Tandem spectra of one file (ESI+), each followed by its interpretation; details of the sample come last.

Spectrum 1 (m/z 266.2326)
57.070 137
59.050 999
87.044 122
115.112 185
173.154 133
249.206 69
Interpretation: Tentatively Tri(propylene glycol) butyl ether, CCCCOCC(C)OCC(C)OCC(C)O or a related isomer (C13H28O4, [M+NH4]+). (p = 0.55). It comes off at 4.0 min.
Chance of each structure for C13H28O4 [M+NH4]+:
  Tri(propylene glycol) butyl ether, CCCCOCC(C)OCC(C)OCC(C)O (0.37)
  3-[3-(3-butoxypropoxy)propoxy]propan-1-ol, CCCCOCCCOCCCOCCCO (0.14)
  none of these (0.49)
Fragment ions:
  57.070 C4H9+
  59.050 C3H7O+
  87.044 C4H7O2+
  115.112 C7H15O+
  173.154 C10H21O2+ (loss of C3H11NO2)
  249.206 C13H29O4+ (loss of NH3)

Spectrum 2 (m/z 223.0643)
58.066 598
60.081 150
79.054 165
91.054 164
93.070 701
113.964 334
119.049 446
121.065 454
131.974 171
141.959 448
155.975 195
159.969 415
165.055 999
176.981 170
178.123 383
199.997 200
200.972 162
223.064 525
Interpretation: Low-mass fragments fit 121.065 C8H9O+, 93.070 C7H9+, 91.054 C7H7+, 79.054 C6H7+, 58.066 C3H8N+. Possible markers: 91.054 (benzyl or tropylium). It comes off at 4.1 min.

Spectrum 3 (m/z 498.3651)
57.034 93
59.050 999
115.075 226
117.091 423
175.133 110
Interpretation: C24H52NO9+; most likely C24H48O9 as [M+NH4]+. No structure assigned. (p = 0.88). It comes off at 4.1 min.
Fragment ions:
  57.034 C3H5O+
  59.050 C3H7O+
  115.075 C6H11O2+
  117.091 C6H13O2+
  175.133 C9H19O3+

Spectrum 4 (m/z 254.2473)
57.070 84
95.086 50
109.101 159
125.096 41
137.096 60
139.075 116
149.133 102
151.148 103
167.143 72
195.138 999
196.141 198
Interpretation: Low-mass fragments fit 167.143 C11H19O+, 151.148 C11H19+, 109.101 C8H13+, 95.086 C7H11+, 57.070 C4H9+. It comes off at 4.2 min.

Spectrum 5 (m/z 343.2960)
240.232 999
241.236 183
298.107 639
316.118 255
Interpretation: Ion formula probably C19H39N2O3+. A better scan would help confirm this. Much of the strong signal is not assigned to this ion. It comes off at 4.2 min.

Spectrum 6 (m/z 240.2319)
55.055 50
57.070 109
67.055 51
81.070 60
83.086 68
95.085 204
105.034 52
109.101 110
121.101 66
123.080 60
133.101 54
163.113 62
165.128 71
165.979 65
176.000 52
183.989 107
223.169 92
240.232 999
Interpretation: Ion formula probably C15H30NO+. (p = 0.86). It comes off at 4.3 min.
Fragment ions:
  55.055 C4H7+
  57.070 C4H9+
  67.055 C5H7+
  81.070 C6H9+
  83.086 C6H11+
  95.085 C7H11+
  109.101 C8H13+
  121.101 C9H13+
  123.080 C8H11O+
  240.232 C15H30NO+ precursor

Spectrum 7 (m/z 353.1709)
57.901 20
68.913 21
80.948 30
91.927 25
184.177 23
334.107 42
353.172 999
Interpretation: Ion formula probably C20H26NaO4+. This ion alone may not settle the call. It comes off at 4.3 min.

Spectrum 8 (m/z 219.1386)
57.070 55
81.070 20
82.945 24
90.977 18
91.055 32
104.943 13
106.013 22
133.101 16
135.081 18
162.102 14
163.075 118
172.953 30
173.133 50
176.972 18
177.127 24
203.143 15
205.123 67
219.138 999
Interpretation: Ion formula probably C14H19O2+. (p = 0.81). It comes off at 4.3 min.
Fragment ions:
  57.070 C4H9+
  81.070 C6H9+
  91.055 C7H7+
  133.101 C10H13+ (loss of C4H6O2)
  135.081 C9H11O+ (loss of C5H8O)
  163.075 C10H11O2+ (loss of C4H8)
  173.133 C13H17+ (loss of CH2O2)
  177.127 C12H17O+ (loss of C2H2O)
  205.123 C13H17O2+ (loss of CH2)
  219.138 C14H19O2+ precursor

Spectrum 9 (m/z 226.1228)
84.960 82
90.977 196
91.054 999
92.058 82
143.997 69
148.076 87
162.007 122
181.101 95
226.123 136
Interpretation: Ion formula probably C15H16NO+. The call may need more than this one scan. (p = 0.67). It comes off at 4.4 min.
Fragment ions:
  91.054 C7H7+
  148.076 C9H10NO+ (loss of C6H6)
  181.101 C14H13+ (loss of CH3NO)
  226.123 C15H16NO+ precursor

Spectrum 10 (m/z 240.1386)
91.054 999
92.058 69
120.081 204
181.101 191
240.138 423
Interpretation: [M+H]+ of C16H17NO; best candidate, uncertain: N,N-dibenzylacetamide, CC(=O)N(Cc1ccccc1)Cc1ccccc1. Likely class: Benzene and substituted derivatives. (p = 0.58). It comes off at 4.5 min.
Chance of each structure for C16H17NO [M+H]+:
  N,N-dibenzylacetamide, CC(=O)N(Cc1ccccc1)Cc1ccccc1 (0.58)
  none of these (0.42)
Fragment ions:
  91.054 C7H7+
  120.081 C8H10N+
  181.101 C14H13+ (loss of C2H5NO)
  240.138 C16H18NO+ precursor

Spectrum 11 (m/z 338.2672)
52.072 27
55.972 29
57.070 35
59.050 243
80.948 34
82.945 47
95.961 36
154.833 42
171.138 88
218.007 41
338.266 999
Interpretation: Low-mass fragments fit 171.138 C10H19O2+, 59.050 C3H7O+, 57.070 C4H9+. Candidate ion formulas, none certain: C20H36NO3+ 0.26. It comes off at 4.5 min.

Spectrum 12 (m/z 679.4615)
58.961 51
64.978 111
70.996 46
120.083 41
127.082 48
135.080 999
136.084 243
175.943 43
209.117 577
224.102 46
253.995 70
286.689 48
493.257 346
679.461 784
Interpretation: Likely PPG (11), CC(O)COC(C)COC(C)COC(C)COC(C)COC(C)COC(C)COC(C)COC(C)COC(C)COC(C)CO (C33H68O12, [M+Na]+). This ion alone may not settle the call. (p = 0.87). It comes off at 4.8 min.
Fragment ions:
  135.080 C9H11O+
  209.117 C12H17O3+
  679.461 C33H68NaO12+ precursor

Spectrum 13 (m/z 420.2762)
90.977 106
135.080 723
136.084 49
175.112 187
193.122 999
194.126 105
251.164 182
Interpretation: Likely CC(O)COc1ccc(C(C)(C)c2ccc(OCC(C)OCC(C)O)cc2)cc1 (C24H34O5, [M+NH4]+). (p = 0.71). It comes off at 4.9 min.
Chance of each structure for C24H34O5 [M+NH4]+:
  CC(O)COc1ccc(C(C)(C)c2ccc(OCC(C)OCC(C)O)cc2)cc1 (0.71)
  none of these (0.29)
Fragment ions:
  135.080 C9H11O+
  175.112 C12H15O+
  193.122 C12H17O2+ (piece *C(C)(C)c1ccc(OCC(C)O)cc1)
  251.164 C15H23O3+ (piece *C(C)(C)c1ccc(OCC(C)OCC(C)O)cc1)

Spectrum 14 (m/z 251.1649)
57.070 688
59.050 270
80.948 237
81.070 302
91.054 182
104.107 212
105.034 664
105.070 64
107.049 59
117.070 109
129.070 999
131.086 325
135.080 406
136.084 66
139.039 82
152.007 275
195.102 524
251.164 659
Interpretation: Ion formula probably C15H23O3+. (p = 0.63). It comes off at 4.9 min.
Fragment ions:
  57.070 C4H9+
  59.050 C3H7O+
  81.070 C6H9+
  91.054 C7H7+
  105.034 C7H5O+
  105.070 C8H9+
  107.049 C7H7O+
  117.070 C9H9+
  129.070 C10H9+
  131.086 C10H11+
  135.080 C9H11O+
  139.039 C7H7O3+
  195.102 C11H15O3+ (loss of C4H8)
  251.164 C15H23O3+ precursor

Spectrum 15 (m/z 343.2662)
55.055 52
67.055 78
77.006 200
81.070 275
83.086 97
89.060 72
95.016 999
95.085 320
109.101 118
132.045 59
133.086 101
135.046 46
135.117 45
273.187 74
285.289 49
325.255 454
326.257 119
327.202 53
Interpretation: C20H39O2S+; most likely C20H38O2S as [M+H]+. No structure assigned. (p = 0.72). It comes off at 4.9 min.
Chance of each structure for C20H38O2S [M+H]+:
  CCCCCC=CCC=CCCCCCCCCS(=O)CCO (in silico) (0.18)
  none of these (0.82)
Fragment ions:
  55.055 C4H7+
  67.055 C5H7+
  77.006 C2H5OS+
  81.070 C6H9+
  83.086 C6H11+
  95.016 C2H7O2S+
  95.085 C7H11+
  109.101 C8H13+
  135.117 C10H15+
  325.255 C20H37OS+ (loss of H2O)

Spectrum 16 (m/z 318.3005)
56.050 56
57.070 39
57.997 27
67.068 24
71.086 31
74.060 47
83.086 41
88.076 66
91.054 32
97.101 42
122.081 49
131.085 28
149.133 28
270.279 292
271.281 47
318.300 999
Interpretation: Tentatively N,N-bis(2-hydroxyethyl)tetradecan-1-amine oxide, CCCCCCCCCCCCCC[N+]([O-])(CCO)CCO or a related isomer (C18H39NO3, [M+H]+). Likely class: Organonitrogen compounds. (p = 0.65). It comes off at 4.9 min.
Chance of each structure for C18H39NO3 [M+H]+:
  N,N-bis(2-hydroxyethyl)tetradecan-1-amine oxide, CCCCCCCCCCCCCC[N+]([O-])(CCO)CCO (0.65)
  none of these (0.35)
Fragment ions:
  56.050 C3H6N+
  57.070 C4H9+
  71.086 C5H11+
  74.060 C3H8NO+
  83.086 C6H11+
  88.076 C4H10NO+
  91.054 C7H7+
  97.101 C7H13+
  122.081 C4H12NO3+
  149.133 C11H17+
  270.279 C17H36NO+ (loss of CH4O2)
  318.300 C18H40NO3+ precursor

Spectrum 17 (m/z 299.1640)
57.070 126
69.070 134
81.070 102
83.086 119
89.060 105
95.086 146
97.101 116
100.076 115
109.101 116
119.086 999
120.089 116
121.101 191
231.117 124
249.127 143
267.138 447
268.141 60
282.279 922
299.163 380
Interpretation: Ion formula probably C19H23O3+. The call may need more than this one scan. (p = 0.59). It comes off at 5.0 min.
Fragment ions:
  57.070 C4H9+
  69.070 C5H9+
  81.070 C6H9+
  83.086 C6H11+
  95.086 C7H11+
  97.101 C7H13+
  109.101 C8H13+
  119.086 C9H11+
  121.101 C9H13+
  231.117 C18H15+ (loss of CH8O3)
  249.127 C18H17O+ (loss of CH6O2)
  267.138 C18H19O2+ (loss of CH4O)
  299.163 C19H23O3+ precursor

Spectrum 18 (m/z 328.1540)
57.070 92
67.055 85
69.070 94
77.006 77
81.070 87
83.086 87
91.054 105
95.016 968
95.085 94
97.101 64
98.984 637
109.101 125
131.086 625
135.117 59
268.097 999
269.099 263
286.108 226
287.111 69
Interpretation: C19H22NO4+; most likely C19H21NO4 as [M+H]+. No structure assigned. (p = 0.74). It comes off at 5.0 min.
Fragment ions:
  57.070 C4H9+
  67.055 C5H7+
  69.070 C5H9+
  81.070 C6H9+
  83.086 C6H11+
  91.054 C7H7+
  95.085 C7H11+
  97.101 C7H13+
  109.101 C8H13+
  131.086 C10H11+
  135.117 C10H15+
  268.097 C16H14NO3+ (loss of C3H8O)
  286.108 C16H16NO4+ (loss of C3H6)

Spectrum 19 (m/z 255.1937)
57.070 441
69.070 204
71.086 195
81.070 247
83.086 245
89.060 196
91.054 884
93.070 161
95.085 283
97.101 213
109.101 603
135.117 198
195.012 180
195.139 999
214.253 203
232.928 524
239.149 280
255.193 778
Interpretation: Low-mass fragments fit 135.117 C10H15+, 109.101 C8H13+, 97.101 C7H13+, 95.085 C7H11+, 93.070 C7H9+, 89.060 C4H9O2+, 83.086 C6H11+, 71.086 C5H11+, 57.070 C4H9+. Possible markers: 89.060 (polyethylene glycol unit). It comes off at 5.0 min.

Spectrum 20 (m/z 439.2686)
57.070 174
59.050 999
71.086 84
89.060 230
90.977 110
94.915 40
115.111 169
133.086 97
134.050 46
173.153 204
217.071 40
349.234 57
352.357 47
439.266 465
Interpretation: Candidate ion formulas, none certain: C24H39O7+ 0.81. The first would be C24H38O7 as [M+H]+. If C24H39O7+: peaks explained: 217.071 C9H13O6+, 173.153 C10H21O2+, 115.111 C7H15O+, 71.086 C5H11+, 59.050 C3H7O+, 57.070 C4H9+. It comes off at 5.1 min.

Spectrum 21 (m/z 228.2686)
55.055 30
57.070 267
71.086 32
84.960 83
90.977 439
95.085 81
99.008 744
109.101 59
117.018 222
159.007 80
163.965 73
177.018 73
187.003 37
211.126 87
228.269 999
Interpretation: Ion formula probably C15H34N+. It comes off at 5.1 min.

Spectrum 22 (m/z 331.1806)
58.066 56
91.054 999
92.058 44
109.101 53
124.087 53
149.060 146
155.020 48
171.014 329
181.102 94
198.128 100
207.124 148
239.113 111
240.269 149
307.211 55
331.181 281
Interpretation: Low-mass fragments fit 124.087 C6H10N3+, 109.101 C8H13+, 91.054 C7H7+, 58.066 C3H8N+. Possible markers: 91.054 (benzyl or tropylium). It comes off at 5.1 min.

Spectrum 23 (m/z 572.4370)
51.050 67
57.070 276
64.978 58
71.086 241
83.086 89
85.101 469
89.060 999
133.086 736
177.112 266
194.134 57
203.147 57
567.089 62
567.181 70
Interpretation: Tentatively CCCCCCCCCCOCCOCCOCCOCCOCCOCCOCCOCCOCCO or a related isomer (C28H58O10, [M+NH4]+). (p = 0.52). It comes off at 5.1 min.
Chance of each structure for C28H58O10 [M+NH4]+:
  CCCCCCCCCCOCCOCCOCCOCCOCCOCCOCCOCCOCCO (0.52)
  CC(C)CCCCCCCOCCOCCOCCOCCOCCOCCOCCOCCOCCO (0.04)
  none of these (0.44)
Fragment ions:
  57.070 C4H9+
  71.086 C5H11+
  83.086 C6H11+
  85.101 C6H13+
  89.060 C4H9O2+
  133.086 C6H13O3+
  177.112 C8H17O4+

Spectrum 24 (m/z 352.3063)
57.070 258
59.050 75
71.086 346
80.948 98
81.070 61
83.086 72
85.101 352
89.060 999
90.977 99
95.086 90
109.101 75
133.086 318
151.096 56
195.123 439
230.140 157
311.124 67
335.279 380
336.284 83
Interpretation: C18H42NO5+; most likely C18H38O5 as [M+NH4]+. No structure assigned. (p = 0.70). It comes off at 5.1 min.
Chance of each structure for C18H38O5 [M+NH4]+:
  2-[2-[2-(2-decoxyethoxy)ethoxy]ethoxy]ethanol, CCCCCCCCCCOCCOCCOCCOCCO (0.12)
  2-[2-[2-[2-(8-methylnonoxy)ethoxy]ethoxy]ethoxy]ethanol, CC(C)CCCCCCCOCCOCCOCCOCCO (0.08)
  2-[2-[2-[2-(5-methylnonoxy)ethoxy]ethoxy]ethoxy]ethanol, CCCCC(C)CCCCOCCOCCOCCOCCO (0.06)
  none of these (0.74)
Fragment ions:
  57.070 C4H9+
  59.050 C3H7O+
  71.086 C5H11+
  81.070 C6H9+
  83.086 C6H11+
  85.101 C6H13+
  95.086 C7H11+
  109.101 C8H13+
  151.096 C6H15O4+
  195.123 C8H19O5+
  335.279 C18H39O5+ (loss of NH3)

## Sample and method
Organism: Mus musculus
MS platform: Q Exactive
Preparation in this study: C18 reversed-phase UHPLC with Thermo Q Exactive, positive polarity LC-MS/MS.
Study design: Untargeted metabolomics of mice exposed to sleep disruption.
Material: standard mix
Run type: standard
Strain: C57BL/6N
Method: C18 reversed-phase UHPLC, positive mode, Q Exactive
Title: ONR MouseStudy
Accession: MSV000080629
